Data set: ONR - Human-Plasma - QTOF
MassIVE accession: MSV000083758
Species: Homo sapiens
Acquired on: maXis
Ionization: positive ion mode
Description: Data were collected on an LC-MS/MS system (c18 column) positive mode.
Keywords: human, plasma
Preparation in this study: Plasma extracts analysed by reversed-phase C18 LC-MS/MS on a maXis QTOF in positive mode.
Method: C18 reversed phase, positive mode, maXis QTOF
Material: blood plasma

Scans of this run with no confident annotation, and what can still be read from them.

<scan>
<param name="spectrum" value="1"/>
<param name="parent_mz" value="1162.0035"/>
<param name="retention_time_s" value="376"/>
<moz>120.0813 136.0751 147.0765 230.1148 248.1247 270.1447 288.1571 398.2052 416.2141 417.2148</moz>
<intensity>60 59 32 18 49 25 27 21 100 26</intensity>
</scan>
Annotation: Low-mass fragments fit 147.0765 C5H11N2O3+, 120.0813 C8H10N+.

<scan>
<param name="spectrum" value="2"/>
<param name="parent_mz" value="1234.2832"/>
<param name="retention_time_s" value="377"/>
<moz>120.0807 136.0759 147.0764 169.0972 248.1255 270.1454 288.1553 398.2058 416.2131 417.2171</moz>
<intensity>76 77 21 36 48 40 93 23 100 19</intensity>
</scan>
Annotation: Low-mass fragments fit 169.0972 C8H13N2O2+, 147.0764 C5H11N2O3+, 136.0759 C8H10NO+, 120.0807 C8H10N+.

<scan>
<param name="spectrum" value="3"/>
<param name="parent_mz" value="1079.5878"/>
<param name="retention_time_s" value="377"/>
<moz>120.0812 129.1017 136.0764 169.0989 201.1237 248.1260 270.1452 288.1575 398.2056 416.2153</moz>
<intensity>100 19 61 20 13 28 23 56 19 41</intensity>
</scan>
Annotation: Low-mass fragments fit 136.0764 C8H10NO+, 120.0812 C8H10N+.

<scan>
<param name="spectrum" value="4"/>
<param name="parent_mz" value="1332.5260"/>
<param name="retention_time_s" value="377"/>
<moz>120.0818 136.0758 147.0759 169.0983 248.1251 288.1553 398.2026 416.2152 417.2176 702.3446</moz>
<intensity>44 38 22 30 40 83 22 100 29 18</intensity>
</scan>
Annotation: Low-mass fragments fit 136.0758 C8H10NO+.

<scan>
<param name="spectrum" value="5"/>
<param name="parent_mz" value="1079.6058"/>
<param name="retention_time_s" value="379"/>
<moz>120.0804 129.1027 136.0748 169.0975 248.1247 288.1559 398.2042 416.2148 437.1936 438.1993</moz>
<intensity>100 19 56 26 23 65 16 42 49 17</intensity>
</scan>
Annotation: Low-mass fragments fit 169.0975 C8H13N2O2+, 129.1027 C6H13N2O+, 120.0804 C8H10N+.

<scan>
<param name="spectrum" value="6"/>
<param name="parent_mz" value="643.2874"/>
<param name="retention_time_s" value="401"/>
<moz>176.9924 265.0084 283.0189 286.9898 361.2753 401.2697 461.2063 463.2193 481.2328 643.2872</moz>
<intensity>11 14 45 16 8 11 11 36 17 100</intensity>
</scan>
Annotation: Tentatively the lipid LPI 20:4 (C29H49O12P, [M+Na]+). Confidence 0.55.
Peak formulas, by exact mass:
- 643.2872 C29H49NaO12P+ precursor
- 481.2328 C23H39NaO7P+ (loss of C6H10O5)
- 461.2063 C23H35NaO6P+ (loss of C6H14O6)
- 401.2697 C25H37O4+
- 361.2753 C23H37O3+
- 283.0189 C6H13NaO9P+
- 265.0084 C6H11NaO8P+
- 176.9924 C3H7NaO5P+

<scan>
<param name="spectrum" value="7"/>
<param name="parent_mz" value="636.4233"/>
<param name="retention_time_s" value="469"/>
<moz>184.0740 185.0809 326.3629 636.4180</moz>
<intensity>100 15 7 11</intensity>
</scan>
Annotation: Tentative composition C32H63NO9P+. Confidence 0.85.
Peak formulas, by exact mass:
- 636.4180 C32H63NO9P+ precursor
- 185.0809 C9H13O4+
- 184.0740 C5H15NO4P+
